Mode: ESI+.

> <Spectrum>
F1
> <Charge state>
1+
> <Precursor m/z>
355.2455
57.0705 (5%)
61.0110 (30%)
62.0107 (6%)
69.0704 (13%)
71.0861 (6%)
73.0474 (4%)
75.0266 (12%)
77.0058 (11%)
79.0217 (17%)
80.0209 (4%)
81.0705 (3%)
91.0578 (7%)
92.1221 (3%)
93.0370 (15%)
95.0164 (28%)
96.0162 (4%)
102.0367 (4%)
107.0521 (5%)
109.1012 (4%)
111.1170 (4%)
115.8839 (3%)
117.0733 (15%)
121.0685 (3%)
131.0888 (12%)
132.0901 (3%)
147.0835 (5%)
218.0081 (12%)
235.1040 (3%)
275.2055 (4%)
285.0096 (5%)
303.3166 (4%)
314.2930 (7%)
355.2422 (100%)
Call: By mass alone: 111.1170 C8H15+, 109.1012 C8H13+, 81.0705 C6H9+, 71.0861 C5H11+, 69.0704 C5H9+, 57.0705 C4H9+. It comes off at 10.5 min.

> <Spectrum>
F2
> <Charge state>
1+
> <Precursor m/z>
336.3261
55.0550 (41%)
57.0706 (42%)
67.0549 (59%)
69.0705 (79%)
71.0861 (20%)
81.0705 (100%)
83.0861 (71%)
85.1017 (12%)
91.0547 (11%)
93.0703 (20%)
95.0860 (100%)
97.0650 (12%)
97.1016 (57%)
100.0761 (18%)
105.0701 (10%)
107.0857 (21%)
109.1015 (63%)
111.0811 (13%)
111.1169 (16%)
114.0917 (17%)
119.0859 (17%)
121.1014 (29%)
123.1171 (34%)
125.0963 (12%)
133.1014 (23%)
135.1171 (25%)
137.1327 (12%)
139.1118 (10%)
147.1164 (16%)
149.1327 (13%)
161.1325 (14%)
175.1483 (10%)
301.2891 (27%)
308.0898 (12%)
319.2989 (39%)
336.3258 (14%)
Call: Losses from the precursor: H2O + NH3 to 301.2891. Tentatively the lipid FA 22:2 amide (C22H41NO, [M+H]+). It comes off at 10.6 min.

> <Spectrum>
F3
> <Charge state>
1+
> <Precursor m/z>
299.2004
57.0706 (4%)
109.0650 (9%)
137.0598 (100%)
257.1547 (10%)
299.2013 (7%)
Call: Losses from the precursor: C3H6 to 257.1547. Ion C20H27O2+, likely [M+H]+ of C20H26O2; structure open. It comes off at 10.7 min.

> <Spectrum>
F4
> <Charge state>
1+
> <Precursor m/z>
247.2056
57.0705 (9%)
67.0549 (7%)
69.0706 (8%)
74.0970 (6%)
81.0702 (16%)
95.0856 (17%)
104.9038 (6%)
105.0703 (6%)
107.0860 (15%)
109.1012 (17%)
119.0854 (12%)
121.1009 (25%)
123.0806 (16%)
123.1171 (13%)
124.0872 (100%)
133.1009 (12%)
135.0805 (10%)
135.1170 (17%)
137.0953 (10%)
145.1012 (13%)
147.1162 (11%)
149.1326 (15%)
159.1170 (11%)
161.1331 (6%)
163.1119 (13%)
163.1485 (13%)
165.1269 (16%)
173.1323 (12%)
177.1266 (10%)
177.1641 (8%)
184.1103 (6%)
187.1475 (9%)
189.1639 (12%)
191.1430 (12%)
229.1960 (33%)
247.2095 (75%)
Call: Losses from the precursor: H2O to 229.1960, C4H8 to 191.1430. By mass alone: 149.1326 C11H17+, 145.1012 C11H13+, 135.1170 C10H15+, 123.0806 C8H11O+, 109.1012 C8H13+, 107.0860 C8H11+, 95.0856 C7H11+, 81.0702 C6H9+. It comes off at 10.7 min.

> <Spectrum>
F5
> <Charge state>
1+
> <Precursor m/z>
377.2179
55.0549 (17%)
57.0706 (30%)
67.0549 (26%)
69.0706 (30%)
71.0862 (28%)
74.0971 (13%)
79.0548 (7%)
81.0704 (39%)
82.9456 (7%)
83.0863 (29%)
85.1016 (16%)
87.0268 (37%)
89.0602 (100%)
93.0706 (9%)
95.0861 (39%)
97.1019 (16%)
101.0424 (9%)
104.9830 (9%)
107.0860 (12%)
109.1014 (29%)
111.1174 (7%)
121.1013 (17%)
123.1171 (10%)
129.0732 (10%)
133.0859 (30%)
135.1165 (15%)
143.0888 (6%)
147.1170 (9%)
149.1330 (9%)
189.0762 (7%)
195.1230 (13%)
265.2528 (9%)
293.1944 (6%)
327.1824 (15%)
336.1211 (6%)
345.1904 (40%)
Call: Best ion formula, uncertain: C18H33O8+. It comes off at 10.7 min.

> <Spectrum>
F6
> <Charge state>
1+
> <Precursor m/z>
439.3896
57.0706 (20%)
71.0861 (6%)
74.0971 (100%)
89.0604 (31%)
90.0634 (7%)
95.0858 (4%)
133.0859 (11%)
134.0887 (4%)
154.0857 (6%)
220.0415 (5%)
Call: Best ion formula, uncertain: C26H51N2O3+. It comes off at 10.7 min.

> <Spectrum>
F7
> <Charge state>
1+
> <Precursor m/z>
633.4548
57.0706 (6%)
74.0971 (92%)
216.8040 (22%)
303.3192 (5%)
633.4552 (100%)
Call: Best ion formula, uncertain: C32H66NaO10+. This ion alone may not settle the call. Some main peaks are unassigned, so the spectrum may be mixed. It comes off at 10.9 min.

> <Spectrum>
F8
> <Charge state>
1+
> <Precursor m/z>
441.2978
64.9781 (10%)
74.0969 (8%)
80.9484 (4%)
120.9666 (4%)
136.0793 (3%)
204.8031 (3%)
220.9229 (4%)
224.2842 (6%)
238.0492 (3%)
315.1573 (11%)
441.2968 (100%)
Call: [M+Na]+ of C26H42O4; a weak lead is Diisononyl phthalate, CC(C)CCCCCCOC(=O)c1ccccc1C(=O)OCCCCCCC(C)C or something close to it. It comes off at 11.2 min.

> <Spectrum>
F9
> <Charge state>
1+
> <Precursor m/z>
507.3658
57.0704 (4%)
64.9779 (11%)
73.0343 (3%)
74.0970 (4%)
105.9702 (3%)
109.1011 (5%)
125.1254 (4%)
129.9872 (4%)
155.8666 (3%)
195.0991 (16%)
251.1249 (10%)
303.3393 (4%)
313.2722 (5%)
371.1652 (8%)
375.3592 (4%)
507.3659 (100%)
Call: Best ion formula, uncertain: C28H52NaO6+. It comes off at 11.3 min.

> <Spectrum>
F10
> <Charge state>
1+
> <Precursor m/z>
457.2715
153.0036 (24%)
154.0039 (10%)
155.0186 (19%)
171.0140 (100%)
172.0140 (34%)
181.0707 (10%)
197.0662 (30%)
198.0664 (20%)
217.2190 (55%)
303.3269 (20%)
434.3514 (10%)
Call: The ion is C26H42KO4+. This ion alone may not settle the call. Some main peaks are unassigned, so the spectrum may be mixed. It comes off at 11.7 min.

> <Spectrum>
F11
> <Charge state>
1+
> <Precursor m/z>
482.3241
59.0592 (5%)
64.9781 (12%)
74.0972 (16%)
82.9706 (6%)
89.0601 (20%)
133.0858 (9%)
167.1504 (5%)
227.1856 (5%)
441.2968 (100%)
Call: Best ion formula, uncertain: C28H45NNaO4+. This ion alone may not settle the call. It comes off at 11.8 min.

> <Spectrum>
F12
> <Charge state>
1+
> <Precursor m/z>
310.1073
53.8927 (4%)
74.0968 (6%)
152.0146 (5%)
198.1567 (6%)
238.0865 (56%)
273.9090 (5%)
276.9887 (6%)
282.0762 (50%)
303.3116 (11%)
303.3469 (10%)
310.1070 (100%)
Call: Losses from the precursor: C2H4 to 282.0762. Ion C18H16NO4+, likely [M+H]+ of C18H15NO4; structure open. It comes off at 11.8 min.
Structure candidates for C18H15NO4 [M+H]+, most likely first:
- ethyl 4-(1,3-dioxo-4H-isoquinolin-2-yl)benzoate, CCOC(=O)c1ccc(N2C(=O)Cc3ccccc3C2=O)cc1: 0.27
- ethyl 2-(4-hydroxyphenyl)-4-oxoquinoline-1-carboxylate, CCOC(=O)n1c(-c2ccc(O)cc2)cc(=O)c2ccccc21: 0.10
- other: 0.63

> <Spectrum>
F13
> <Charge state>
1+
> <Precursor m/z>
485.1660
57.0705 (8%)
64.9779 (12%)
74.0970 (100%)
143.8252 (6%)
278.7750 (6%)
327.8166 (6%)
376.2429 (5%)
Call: By mass alone: 74.0970 C4H12N+, 57.0705 C4H9+. It comes off at 12.1 min.

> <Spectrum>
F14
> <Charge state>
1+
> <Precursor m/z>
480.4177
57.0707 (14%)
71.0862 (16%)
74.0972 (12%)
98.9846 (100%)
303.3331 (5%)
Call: Best ion formula, uncertain: C26H59NO4P+. It comes off at 12.2 min.

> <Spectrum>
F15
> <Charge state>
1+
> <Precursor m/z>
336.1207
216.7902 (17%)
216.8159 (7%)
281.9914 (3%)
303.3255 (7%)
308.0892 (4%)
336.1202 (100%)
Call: Losses from the precursor: C2H4 to 308.0892. Best ion formula, uncertain: C18H19NNaO4+. It comes off at 12.3 min.

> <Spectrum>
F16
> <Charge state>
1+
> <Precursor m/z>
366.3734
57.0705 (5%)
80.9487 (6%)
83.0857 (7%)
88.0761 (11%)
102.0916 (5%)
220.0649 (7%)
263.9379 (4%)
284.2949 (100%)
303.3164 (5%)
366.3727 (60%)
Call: [M+H]+ of C24H47NO; a weak lead is N-cyclohexyloctadecanamide, CCCCCCCCCCCCCCCCCC(=O)NC1CCCCC1 or something close to it. It comes off at 12.4 min.
Structure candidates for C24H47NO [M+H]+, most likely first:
- N-cyclohexyloctadecanamide, CCCCCCCCCCCCCCCCCC(=O)NC1CCCCC1: 0.69
- other: 0.31

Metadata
Mass spectrometer: Q Exactive HF
Preparation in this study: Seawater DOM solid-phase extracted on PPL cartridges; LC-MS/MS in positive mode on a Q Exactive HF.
Method: LC-MS/MS positive mode, Q Exactive HF
Run type: pooled QC
Project: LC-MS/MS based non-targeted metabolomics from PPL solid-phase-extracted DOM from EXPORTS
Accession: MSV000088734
